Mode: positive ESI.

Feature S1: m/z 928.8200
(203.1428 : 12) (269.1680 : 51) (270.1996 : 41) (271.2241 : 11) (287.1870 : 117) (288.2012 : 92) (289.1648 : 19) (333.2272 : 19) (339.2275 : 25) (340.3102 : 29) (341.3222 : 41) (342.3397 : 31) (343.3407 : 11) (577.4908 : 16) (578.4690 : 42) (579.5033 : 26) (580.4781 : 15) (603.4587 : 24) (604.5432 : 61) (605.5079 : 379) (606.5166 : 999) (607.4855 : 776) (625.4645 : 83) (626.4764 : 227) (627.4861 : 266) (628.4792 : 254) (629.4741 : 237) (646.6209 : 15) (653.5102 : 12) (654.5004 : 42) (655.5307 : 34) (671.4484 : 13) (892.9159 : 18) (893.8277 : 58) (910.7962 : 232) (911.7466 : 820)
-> Best ion formula, uncertain: C59H108NO6+. The selected precursor is its M+2 isotope peak. It comes off at 28.0 min.

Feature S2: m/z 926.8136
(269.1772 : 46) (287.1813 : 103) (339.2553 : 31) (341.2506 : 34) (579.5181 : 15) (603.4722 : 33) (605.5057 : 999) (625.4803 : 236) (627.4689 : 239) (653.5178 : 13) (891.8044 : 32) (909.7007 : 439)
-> The ion is C59H108NO6+. This scan alone may not settle the call. It comes off at 28.0 min.

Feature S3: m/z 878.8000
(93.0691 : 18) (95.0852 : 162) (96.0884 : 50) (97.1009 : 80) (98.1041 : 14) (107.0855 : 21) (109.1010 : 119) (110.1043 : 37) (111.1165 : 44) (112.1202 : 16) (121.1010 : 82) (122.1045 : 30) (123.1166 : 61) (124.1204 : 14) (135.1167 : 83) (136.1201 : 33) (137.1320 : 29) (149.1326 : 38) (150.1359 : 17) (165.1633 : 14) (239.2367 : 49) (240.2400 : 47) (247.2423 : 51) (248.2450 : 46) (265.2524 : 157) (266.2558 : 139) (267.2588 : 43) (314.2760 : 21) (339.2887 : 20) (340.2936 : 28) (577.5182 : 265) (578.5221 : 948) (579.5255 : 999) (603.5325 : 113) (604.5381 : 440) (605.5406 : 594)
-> Low-mass fragments fit 135.1167 C10H15+, 123.1166 C9H15+, 121.1010 C9H13+, 109.1010 C8H13+, 97.1009 C7H13+, 95.0852 C7H11+. It comes off at 28.0 min.

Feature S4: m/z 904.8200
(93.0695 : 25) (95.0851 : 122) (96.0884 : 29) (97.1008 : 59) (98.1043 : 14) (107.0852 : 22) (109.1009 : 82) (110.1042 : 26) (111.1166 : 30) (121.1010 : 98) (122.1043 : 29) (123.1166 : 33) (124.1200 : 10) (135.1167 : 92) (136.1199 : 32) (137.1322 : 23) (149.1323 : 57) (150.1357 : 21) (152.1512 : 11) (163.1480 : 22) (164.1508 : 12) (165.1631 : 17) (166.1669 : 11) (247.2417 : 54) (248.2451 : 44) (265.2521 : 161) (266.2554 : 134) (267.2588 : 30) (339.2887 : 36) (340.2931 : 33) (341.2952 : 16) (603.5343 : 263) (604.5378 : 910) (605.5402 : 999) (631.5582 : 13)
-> Best ion formula, uncertain: C57H108NO6+. The selected precursor is its M+2 isotope peak. It comes off at 28.0 min.

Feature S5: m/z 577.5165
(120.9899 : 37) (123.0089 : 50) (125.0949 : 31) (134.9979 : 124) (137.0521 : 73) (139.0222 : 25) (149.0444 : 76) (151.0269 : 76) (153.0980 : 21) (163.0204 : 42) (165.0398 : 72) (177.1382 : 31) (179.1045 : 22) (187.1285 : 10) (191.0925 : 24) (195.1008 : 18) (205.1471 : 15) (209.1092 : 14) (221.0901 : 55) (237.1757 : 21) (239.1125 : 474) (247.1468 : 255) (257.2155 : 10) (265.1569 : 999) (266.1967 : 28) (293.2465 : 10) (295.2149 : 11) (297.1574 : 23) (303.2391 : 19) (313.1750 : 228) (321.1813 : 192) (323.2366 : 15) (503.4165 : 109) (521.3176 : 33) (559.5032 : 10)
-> The ion is C37H69O4+. This scan alone may not settle the call. It comes off at 28.0 min.

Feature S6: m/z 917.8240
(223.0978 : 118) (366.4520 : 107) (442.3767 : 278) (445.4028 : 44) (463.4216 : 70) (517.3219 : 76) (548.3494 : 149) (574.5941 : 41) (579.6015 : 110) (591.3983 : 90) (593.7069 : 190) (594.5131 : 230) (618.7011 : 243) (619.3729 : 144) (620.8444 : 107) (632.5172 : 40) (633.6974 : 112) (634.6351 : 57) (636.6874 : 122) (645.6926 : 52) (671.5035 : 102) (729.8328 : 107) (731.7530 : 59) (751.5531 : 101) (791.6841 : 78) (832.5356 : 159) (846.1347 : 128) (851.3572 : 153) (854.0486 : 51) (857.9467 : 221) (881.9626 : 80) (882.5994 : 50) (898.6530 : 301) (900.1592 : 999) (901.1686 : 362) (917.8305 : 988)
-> Best ion formula, uncertain: C57H109N2O6+. This scan alone may not settle the call. Some main peaks are unassigned, so the spectrum may be mixed. It comes off at 28.1 min.

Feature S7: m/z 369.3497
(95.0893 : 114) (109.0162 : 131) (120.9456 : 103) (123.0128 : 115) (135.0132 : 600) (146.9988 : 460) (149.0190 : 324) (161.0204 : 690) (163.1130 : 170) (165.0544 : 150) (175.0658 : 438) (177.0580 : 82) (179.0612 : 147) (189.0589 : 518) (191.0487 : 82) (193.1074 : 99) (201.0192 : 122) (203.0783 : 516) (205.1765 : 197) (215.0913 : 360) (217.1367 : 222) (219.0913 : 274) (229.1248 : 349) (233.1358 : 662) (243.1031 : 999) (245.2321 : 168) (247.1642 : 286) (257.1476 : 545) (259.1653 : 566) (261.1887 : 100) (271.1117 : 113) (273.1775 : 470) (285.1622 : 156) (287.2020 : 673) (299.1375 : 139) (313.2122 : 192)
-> The ion is C27H45+. This scan alone may not settle the call. Some main peaks are unassigned, so the spectrum may be mixed. It comes off at 28.1 min.

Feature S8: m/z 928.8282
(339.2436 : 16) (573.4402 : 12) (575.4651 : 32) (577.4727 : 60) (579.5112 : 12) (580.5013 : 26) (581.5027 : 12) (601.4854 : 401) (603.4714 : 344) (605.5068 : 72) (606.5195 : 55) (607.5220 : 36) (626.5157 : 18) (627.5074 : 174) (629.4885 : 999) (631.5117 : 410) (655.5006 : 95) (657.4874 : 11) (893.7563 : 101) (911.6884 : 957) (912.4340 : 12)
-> The ion is C59H110NO6+. This scan alone may not settle the call. Some main peaks are unassigned, so the spectrum may be mixed. It comes off at 28.1 min.

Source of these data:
Sample origin: Homo sapiens
MS platform: LTQ Velos ETD
Clinical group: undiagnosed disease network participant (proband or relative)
Material: blood plasma
Method: LC-MS/MS lipidomics, positive mode
Study: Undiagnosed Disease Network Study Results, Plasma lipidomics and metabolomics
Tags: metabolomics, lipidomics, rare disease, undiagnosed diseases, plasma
